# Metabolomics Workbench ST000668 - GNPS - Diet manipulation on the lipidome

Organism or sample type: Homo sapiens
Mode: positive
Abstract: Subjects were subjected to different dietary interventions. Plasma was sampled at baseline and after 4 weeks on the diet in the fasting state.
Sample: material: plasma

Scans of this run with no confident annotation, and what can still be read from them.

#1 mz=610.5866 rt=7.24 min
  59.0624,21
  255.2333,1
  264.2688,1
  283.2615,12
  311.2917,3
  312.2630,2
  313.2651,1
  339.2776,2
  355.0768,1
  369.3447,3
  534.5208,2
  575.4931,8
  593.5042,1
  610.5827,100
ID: Reads as inorganic or metal-containing ion. This scan alone may not settle the call. Estimated probability 0.78.

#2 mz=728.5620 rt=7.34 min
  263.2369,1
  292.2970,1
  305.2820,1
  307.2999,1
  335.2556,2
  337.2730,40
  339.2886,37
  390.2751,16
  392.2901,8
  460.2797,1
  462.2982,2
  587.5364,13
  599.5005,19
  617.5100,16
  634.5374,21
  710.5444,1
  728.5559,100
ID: Likely the lipid PE O-36:3 (C41H78NO7P, [M+H]+). Estimated probability 0.89.
Annotated peaks: 335.2556 = C21H35O3+; 337.2730 = C21H37O3+; 339.2886 = C21H39O3+; 390.2751 = C20H41NO4P+; 392.2901 = C20H43NO4P+; 462.2982 = C23H45NO6P+; 587.5364 = C39H71O3+; 599.5005 = C39H67O4+; 728.5559 = precursor

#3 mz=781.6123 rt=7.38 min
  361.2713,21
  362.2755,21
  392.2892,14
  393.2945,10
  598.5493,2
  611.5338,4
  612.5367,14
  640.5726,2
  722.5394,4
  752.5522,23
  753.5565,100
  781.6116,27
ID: Ion formula probably C43H87N2NaO6P+. This scan alone may not settle the call. Some main peaks are unassigned, so the spectrum may be mixed.

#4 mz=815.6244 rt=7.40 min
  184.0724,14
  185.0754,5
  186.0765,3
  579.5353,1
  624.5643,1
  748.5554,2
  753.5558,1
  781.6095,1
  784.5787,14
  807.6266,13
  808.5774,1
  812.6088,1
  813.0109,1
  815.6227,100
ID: Ion formula probably C45H88N2O8P+.

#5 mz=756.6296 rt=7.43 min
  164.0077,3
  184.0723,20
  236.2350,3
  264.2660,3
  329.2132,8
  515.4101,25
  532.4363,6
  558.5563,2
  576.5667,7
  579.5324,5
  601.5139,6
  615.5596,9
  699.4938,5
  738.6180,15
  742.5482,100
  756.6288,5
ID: Ion formula probably C44H86NO8+. This scan alone may not settle the call. Some main peaks are unassigned, so the spectrum may be mixed.

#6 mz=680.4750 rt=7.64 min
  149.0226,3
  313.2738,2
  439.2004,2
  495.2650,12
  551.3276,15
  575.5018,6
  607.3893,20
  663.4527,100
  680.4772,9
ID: [M+NH4]+ of C42H63O4P, probably Tris(2,4-di-tert-butylphenyl)phosphate, CC(C)(C)c1ccc(OP(=O)(Oc2ccc(C(C)(C)C)cc2C(C)(C)C)Oc2ccc(C(C)(C)C)cc2C(C)(C)C)c(C(C)(C)C)c1. Estimated probability 0.73.
Possible structures for C42H63O4P [M+NH4]+ (probability): Tris(2,4-di-tert-butylphenyl)phosphate, CC(C)(C)c1ccc(OP(=O)(Oc2ccc(C(C)(C)C)cc2C(C)(C)C)Oc2ccc(C(C)(C)C)cc2C(C)(C)C)c(C(C)(C)C)c1 (73%); tris(3,5-ditert-butylphenyl) phosphate, CC(C)(C)c1cc(OP(=O)(Oc2cc(C(C)(C)C)cc(C(C)(C)C)c2)Oc2cc(C(C)(C)C)cc(C(C)(C)C)c2)cc(C(C)(C)C)c1 (4%); none of these (23%)
Annotated peaks: 495.2650 = C30H40O4P+; 551.3276 = C34H48O4P+; 607.3893 = C38H56O4P+ (loss of C4H11N); 663.4527 = C42H64O4P+ (loss of NH3); 680.4772 = precursor

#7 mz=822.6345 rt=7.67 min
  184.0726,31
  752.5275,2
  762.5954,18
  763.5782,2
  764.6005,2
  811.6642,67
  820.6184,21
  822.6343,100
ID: The ion is C48H89NO7P+.

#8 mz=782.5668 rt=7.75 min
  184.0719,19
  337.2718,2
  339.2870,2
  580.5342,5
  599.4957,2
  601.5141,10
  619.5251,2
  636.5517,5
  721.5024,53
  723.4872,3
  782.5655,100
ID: Likely the lipid PC 36:4 (C44H80NO8P, [M+H]+). Estimated probability 0.90.
Annotated peaks: 184.0719 = C5H15NO4P+; 636.5517 = C39H74NO5+; 721.5024 = C41H72NO7P+•; 782.5655 = precursor
